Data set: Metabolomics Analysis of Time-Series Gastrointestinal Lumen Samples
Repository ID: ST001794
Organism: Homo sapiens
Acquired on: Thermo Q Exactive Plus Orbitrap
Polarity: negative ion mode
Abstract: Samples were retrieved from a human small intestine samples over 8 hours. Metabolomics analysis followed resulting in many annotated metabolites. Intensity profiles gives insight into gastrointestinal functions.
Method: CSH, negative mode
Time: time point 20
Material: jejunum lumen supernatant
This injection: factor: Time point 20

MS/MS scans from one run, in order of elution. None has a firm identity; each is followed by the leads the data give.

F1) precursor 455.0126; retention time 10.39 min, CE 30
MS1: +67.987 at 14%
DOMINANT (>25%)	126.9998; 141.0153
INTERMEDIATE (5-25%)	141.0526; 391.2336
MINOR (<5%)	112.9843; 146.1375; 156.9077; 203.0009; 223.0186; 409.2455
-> Likely magnesium adduct ion: MgC16H15O12S-. Estimated probability 0.65.

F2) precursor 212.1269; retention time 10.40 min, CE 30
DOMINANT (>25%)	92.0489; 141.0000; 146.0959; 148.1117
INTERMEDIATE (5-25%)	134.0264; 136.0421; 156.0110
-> No confident match or formula. The spectrum may be mixed.

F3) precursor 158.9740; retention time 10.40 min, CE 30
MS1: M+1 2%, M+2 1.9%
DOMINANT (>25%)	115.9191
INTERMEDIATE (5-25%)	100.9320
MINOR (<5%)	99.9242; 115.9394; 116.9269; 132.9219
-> Reads as inorganic or metal-containing ion. Estimated probability 0.80.

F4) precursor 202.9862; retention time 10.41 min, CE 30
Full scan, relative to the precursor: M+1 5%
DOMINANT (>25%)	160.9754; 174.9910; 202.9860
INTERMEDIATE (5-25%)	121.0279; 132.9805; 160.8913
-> Losses from the precursor: CO to 174.9910, C2H2O to 160.9754. Formula candidates: C5H4N2O5P- (78% of fragment height).

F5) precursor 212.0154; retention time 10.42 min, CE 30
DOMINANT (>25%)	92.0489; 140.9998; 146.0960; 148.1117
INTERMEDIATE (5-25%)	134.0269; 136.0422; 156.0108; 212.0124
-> Unknown. The spectrum may be mixed.

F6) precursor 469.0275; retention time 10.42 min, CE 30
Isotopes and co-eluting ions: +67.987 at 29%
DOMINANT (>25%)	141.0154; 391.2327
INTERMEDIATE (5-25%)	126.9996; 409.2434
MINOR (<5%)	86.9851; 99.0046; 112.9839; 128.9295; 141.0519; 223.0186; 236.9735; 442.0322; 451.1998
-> Likely salt cluster ion: C12H18O12Na5-. Estimated probability 0.56.

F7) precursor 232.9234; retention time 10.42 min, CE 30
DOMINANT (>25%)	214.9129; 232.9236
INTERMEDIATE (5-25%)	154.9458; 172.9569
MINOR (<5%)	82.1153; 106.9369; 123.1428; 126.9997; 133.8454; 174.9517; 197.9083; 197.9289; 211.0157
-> Reads as inorganic or metal-containing ion. Estimated probability 0.80.

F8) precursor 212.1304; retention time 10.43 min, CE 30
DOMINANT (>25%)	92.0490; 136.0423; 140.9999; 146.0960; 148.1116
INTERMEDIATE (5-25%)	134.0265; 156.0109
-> Unassigned. The spectrum may be mixed.

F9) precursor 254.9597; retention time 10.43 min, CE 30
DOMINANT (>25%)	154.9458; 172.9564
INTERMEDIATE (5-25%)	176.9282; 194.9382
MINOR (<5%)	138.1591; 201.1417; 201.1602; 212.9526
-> Reads as inorganic or metal-containing ion. Estimated probability 0.80. The spectrum may be mixed.

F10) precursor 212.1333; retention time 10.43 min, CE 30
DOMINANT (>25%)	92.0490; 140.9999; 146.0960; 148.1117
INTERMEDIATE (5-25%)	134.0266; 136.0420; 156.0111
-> Not annotated. The spectrum may be mixed.

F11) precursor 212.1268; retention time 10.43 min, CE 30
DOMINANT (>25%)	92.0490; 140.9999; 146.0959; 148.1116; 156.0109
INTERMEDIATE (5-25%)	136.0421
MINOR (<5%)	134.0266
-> Unassigned. The spectrum may be mixed.

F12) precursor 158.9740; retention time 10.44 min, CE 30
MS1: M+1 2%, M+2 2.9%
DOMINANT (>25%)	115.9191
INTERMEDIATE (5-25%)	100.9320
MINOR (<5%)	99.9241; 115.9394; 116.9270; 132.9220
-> Reads as inorganic or metal-containing ion. Estimated probability 0.80.

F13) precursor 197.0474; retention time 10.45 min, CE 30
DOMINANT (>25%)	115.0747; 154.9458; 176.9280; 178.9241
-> Reads as inorganic or metal-containing ion. This scan alone may not settle the call. Estimated probability 0.74.

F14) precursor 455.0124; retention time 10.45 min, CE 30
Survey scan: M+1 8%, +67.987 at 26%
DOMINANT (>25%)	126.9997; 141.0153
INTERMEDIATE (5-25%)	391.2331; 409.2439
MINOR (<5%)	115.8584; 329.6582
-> Likely magnesium adduct ion: MgC16H15O12S-. Estimated probability 0.65.

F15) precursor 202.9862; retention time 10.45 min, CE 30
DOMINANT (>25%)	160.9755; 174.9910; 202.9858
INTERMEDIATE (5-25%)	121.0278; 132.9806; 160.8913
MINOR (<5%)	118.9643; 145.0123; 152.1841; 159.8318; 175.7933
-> Formula candidates: C6H4ClN2O4- (66% of fragment height).

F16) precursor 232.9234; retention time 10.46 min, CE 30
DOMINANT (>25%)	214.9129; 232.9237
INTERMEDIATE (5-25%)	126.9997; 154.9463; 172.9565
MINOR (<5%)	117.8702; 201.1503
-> Reads as inorganic or metal-containing ion. Estimated probability 0.80.

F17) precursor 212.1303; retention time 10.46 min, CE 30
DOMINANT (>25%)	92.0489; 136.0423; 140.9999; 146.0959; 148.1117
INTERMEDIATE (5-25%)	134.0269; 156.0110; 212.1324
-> Losses from the precursor: CH2O2 + H2O to 148.1117. The spectrum may be mixed.

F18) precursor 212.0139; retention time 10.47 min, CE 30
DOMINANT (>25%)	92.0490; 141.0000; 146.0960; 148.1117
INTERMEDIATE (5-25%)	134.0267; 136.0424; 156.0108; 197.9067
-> Not annotated.

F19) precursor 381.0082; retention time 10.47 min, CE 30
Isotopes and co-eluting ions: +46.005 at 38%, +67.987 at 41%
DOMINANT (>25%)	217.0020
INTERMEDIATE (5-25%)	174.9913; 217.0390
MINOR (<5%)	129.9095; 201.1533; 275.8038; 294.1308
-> Formula candidates: C11H13N2O9S2- (74% of fragment height). Top candidate: [M-H]- of C11H14N2O9S2. Under C11H13N2O9S2-: main product ions: 217.0020 C4H9O8S-, 174.9913 C2H7O7S-.

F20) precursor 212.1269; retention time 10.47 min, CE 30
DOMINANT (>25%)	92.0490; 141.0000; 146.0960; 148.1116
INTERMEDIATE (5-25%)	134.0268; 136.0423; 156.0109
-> Unknown. The spectrum may be mixed.

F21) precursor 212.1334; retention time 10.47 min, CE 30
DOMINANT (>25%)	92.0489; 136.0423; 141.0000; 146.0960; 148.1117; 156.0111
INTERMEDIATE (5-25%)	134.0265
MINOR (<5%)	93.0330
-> Unassigned. The spectrum may be mixed.

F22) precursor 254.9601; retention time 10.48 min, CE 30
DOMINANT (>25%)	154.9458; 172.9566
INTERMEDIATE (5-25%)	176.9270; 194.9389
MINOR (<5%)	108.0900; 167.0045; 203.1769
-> Reads as inorganic or metal-containing ion. Estimated probability 0.80. The spectrum may be mixed.

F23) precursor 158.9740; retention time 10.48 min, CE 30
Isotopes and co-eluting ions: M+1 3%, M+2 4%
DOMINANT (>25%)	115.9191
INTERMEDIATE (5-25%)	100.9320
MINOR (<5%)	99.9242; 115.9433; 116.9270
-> Reads as inorganic or metal-containing ion. Estimated probability 0.80.

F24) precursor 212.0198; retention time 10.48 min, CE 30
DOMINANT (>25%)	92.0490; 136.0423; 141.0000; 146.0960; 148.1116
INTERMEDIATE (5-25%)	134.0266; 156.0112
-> No confident match or formula. The spectrum may be mixed.

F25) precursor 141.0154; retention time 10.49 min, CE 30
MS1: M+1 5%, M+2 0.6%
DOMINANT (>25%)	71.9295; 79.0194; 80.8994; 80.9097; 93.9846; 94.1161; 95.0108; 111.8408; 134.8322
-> Reads as inorganic or metal-containing ion. Estimated probability 0.65.

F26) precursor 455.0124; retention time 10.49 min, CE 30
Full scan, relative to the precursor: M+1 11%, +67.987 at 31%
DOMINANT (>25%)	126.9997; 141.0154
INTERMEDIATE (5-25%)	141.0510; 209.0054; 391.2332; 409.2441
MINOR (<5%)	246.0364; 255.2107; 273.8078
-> Likely magnesium adduct ion: MgC16H15O12S-. Estimated probability 0.65.

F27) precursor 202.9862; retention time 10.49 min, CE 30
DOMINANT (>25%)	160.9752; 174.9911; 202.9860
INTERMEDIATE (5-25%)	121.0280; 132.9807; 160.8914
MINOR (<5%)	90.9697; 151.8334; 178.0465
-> Losses from the precursor: C2H2O to 160.9752. Formula candidates: C6H4ClN2O4- (71% of fragment height).

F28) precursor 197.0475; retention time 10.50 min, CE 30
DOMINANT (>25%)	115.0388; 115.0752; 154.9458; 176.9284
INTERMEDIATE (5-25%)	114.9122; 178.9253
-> Reads as inorganic or metal-containing ion. This scan alone may not settle the call. Estimated probability 0.77.

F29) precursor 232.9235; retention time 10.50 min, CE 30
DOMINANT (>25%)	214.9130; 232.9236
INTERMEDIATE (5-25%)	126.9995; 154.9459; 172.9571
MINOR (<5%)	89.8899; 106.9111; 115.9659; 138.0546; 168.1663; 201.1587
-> Reads as inorganic or metal-containing ion. Estimated probability 0.80.
